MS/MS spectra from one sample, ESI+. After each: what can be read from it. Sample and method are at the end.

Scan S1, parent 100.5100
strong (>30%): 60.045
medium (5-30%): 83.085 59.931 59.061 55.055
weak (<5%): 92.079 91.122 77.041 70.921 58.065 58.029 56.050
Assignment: No confident match or formula. Observed at 914 s.

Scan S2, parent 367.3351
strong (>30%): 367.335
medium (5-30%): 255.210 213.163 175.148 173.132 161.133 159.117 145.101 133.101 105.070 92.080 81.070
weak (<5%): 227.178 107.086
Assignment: C27H43+; most likely C27H46O2 as [M+H-2H2O]+. No structure assigned. Likely class: Steroids and steroid derivatives. Confidence 0.91. Observed at 915 s.
Assigned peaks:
  81.070 C6H9+
  105.070 C8H9+
  107.086 C8H11+
  133.101 C10H13+
  145.101 C11H13+
  159.117 C12H15+
  161.133 C12H17+
  173.132 C13H17+ (loss of C14H26)
  175.148 C13H19+ (loss of C14H24)
  213.163 C16H21+ (loss of C11H22)
  255.210 C19H27+ (loss of C8H16)
  367.335 C27H43+ precursor
Possible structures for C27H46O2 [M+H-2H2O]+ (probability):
  7alpha-Hydroxycholesterol, CC(C)CCCC(C)C1CCC2C3C(O)C=C4CC(O)CCC4(C)C3CCC12C: 0.30
  4beta-hydroxy-cholesterol (LMST01010014), CC(C)CCCC(C)C1CCC2C3CC=C4C(O)C(O)CCC4(C)C3CCC12C: 0.10
  5Alpha-Cholestan-3Beta-Ol-6-One, CC(C)CCCC(C)C1CCC2C3CC(=O)C4CC(O)CCC4(C)C3CCC12C: 0.09
  CC(C)CCCC(C)C1CCC2C3C=CC4(O)CC(O)CCC4(C)C3CCC12C: 0.05
  CC(C)CCCC(C)C1CCC2C3CC=C4CC(O)CCC4(C)C3C(O)CC12C: 0.04
  something else: 0.42

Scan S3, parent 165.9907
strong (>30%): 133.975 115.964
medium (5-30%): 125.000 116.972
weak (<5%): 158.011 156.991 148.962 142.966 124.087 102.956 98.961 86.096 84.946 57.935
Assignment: Likely inorganic or metal-containing ion. Confidence 0.80. Observed at 917 s.

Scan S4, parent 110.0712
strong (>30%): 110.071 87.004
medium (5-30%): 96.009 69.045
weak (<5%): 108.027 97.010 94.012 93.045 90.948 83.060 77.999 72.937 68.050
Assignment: Tentative composition C5H8N3+. A better scan would help confirm this. Some main peaks are unassigned, so the spectrum may be mixed. Observed at 918 s.

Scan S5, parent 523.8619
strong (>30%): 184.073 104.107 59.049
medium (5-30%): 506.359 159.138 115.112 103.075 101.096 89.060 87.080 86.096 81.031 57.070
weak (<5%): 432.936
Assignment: Small ions: 159.138 C9H19O2+, 115.112 C7H15O+, 104.107 C5H14NO+, 103.075 C5H11O2+, 101.096 C6H13O+, 89.060 C4H9O2+, 87.080 C5H11O+, 86.096 C5H12N+, 59.049 C3H7O+, 57.070 C4H9+. Commonly read as 104.107 (choline), though other structures fit. Observed at 921 s.

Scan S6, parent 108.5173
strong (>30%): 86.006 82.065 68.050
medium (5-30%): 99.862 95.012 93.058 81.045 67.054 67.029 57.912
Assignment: No confident match or formula. Observed at 922 s.

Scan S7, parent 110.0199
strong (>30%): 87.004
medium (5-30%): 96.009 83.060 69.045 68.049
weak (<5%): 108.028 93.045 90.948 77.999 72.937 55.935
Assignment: Likely magnesium adduct ion: MgC2H4N3O+. A better scan would help confirm this. Confidence 0.90. Observed at 923 s.

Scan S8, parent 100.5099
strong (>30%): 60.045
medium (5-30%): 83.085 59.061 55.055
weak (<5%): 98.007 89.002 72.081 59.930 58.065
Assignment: Not annotated. Observed at 923 s.

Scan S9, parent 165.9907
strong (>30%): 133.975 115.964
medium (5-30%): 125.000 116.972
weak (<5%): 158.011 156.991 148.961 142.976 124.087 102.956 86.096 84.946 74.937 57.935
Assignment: Likely inorganic or metal-containing ion. Confidence 0.80. Observed at 924 s.

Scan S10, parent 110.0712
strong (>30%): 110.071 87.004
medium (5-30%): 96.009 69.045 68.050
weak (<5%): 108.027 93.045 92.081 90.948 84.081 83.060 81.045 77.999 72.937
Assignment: C5H8N3+; most likely C5H7N3 as [M+H]+. No structure assigned. Observed at 925 s.

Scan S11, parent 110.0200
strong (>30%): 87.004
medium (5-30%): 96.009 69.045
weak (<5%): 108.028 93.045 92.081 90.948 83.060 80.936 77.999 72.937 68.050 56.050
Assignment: Likely magnesium adduct ion: MgC2H4N3O+. A better scan would help confirm this. Confidence 0.90. Observed at 930 s.

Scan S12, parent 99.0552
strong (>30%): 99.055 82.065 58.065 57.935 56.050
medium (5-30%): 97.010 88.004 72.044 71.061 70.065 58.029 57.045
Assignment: C4H7N2O+; most likely C4H6N2O as [M+H]+. No structure assigned. Observed at 930 s.

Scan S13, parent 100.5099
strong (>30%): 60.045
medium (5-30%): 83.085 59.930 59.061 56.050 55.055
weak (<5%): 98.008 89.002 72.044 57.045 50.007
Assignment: No annotation. Observed at 933 s.

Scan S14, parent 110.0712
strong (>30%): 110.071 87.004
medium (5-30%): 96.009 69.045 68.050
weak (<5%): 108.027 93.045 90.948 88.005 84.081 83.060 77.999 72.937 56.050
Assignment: C5H8N3+; most likely C5H7N3 as [M+H]+. No structure assigned. Observed at 933 s.

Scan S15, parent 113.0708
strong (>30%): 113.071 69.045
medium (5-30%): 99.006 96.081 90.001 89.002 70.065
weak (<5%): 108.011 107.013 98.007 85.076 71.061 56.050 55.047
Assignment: C5H9N2O+; most likely C5H8N2O as [M+H]+. No structure assigned. Observed at 934 s.

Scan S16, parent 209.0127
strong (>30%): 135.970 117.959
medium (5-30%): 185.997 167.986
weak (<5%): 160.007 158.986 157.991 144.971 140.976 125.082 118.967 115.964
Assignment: Likely inorganic or metal-containing ion. Confidence 0.80. Observed at 934 s.

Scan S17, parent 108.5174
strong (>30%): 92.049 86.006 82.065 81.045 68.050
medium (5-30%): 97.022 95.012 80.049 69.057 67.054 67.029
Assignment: Unknown. Observed at 936 s.

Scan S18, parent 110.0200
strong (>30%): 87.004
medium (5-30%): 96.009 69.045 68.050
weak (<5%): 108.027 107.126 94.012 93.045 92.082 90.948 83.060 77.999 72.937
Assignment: Likely magnesium adduct ion: MgC2H4N3O+. A better scan would help confirm this. Confidence 0.90. Observed at 937 s.

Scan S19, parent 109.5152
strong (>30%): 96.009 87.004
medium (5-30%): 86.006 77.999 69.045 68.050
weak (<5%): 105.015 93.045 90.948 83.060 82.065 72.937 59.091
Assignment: No annotation. Observed at 939 s.

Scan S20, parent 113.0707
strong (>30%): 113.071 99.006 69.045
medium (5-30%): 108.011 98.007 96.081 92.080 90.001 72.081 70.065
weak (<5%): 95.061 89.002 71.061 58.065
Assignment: C5H9N2O+; most likely C5H8N2O as [M+H]+. No structure assigned. Observed at 940 s.

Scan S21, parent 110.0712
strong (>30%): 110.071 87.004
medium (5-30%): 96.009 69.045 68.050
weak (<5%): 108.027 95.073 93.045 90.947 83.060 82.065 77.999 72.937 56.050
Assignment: C5H8N3+; most likely C5H7N3 as [M+H]+. No structure assigned. Observed at 942 s.

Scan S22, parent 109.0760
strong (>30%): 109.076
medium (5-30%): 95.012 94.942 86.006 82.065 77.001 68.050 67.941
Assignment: The ion is C6H9N2+. Observed at 942 s.

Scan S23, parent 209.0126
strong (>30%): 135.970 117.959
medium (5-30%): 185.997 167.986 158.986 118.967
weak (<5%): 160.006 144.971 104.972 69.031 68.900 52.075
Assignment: Likely inorganic or metal-containing ion. Confidence 0.80. Observed at 944 s.

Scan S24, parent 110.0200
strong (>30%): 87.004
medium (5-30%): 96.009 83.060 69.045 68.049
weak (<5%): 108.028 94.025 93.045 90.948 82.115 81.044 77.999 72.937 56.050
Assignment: Likely magnesium adduct ion: MgC2H4N3O+. A better scan would help confirm this. Confidence 0.90. Observed at 944 s.

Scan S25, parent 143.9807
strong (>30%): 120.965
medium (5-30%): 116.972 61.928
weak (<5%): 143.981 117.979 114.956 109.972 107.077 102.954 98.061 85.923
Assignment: Likely inorganic or metal-containing ion. Confidence 0.80. Observed at 947 s.

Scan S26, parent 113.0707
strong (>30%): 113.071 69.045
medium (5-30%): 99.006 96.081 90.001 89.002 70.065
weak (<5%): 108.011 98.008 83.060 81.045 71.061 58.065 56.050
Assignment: C5H9N2O+; most likely C5H8N2O as [M+H]+. No structure assigned. Observed at 947 s.

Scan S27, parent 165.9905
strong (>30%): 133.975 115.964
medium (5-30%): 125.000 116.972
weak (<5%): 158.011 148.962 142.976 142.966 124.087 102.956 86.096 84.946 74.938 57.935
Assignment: Likely inorganic or metal-containing ion. Confidence 0.80. Observed at 948 s.

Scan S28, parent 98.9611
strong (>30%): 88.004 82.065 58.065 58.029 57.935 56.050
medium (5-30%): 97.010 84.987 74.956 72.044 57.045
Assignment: No annotation. Observed at 948 s.

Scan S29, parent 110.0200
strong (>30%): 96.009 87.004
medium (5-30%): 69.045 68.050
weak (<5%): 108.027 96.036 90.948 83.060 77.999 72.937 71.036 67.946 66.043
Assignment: Likely magnesium adduct ion: MgC2H4N3O+. A better scan would help confirm this. Confidence 0.90. Observed at 951 s.

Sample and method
Organism or sample type: Homo sapiens
Material: cord serum
Method: LC-MS/MS positive, data-dependent MS2 setting IE1
Study: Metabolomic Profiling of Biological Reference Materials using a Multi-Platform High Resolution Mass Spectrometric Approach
Tags: Metabolomics, Biofluid
MassIVE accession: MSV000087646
